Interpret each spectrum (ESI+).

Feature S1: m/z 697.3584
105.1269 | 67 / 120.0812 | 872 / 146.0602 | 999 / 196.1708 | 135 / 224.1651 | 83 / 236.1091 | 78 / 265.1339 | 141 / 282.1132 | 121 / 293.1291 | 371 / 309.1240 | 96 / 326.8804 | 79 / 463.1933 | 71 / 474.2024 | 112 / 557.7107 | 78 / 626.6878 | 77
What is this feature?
Best ion formula, uncertain: C40H49N4O7+. tR 5.1 min.
Peaks: 120.0812 C8H10N+; 146.0602 C9H8NO+; 196.1708 C12H22NO+; 224.1651 C13H22NO2+; 265.1339 C17H17N2O+; 282.1132 C17H16NO3+; 293.1291 C18H17N2O2+; 309.1240 C18H17N2O3+; 463.1933 C31H27O4+; 474.2024 C27H28N3O5+

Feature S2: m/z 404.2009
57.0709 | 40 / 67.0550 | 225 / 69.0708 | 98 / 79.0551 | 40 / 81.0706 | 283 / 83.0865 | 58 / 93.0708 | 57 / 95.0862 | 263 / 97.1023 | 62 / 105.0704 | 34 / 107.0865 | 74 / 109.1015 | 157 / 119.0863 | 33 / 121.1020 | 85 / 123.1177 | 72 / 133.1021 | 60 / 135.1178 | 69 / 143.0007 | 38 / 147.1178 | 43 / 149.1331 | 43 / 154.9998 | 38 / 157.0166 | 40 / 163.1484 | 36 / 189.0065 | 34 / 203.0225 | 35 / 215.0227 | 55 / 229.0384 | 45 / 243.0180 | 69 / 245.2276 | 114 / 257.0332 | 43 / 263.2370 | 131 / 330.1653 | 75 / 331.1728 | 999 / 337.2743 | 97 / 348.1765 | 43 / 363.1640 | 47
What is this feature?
Formula candidates: C21H30N3O3S+ 0.36. Small ions: 135.1178 C10H15+, 133.1021 C10H13+, 123.1177 C9H15+, 121.1020 C9H13+, 109.1015 C8H13+, 107.0865 C8H11+, 95.0862 C7H11+, 93.0708 C7H9+, 81.0706 C6H9+, 67.0550 C5H7+. tR 6.1 min.

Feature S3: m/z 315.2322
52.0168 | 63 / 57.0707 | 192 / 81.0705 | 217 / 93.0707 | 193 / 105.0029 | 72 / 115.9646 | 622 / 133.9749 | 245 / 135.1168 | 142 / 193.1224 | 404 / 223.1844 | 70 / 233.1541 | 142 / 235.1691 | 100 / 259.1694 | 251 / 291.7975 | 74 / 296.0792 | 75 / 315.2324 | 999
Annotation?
The ion is C21H31O2+. tR 6.3 min.
Peaks: 57.0707 C4H9+; 81.0705 C6H9+; 93.0707 C7H9+; 135.1168 C10H15+; 193.1224 C12H17O2+; 233.1541 C15H21O2+ (C6H10 lost); 235.1691 C15H23O2+ (C6H8 lost); 259.1694 C17H23O2+ (C4H8 lost); 315.2324 C21H31O2+ precursor

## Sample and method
Source: Homo sapiens
Mass spectrometer: Q Exactive
Run details: method: C18 reverse phase, ESI positive, Q Exactive; treatment: anti-inflammatory diet; clinical group: rheumatoid arthritis; extract: methanol-water (1:1); time: visit T2; material: feces
Data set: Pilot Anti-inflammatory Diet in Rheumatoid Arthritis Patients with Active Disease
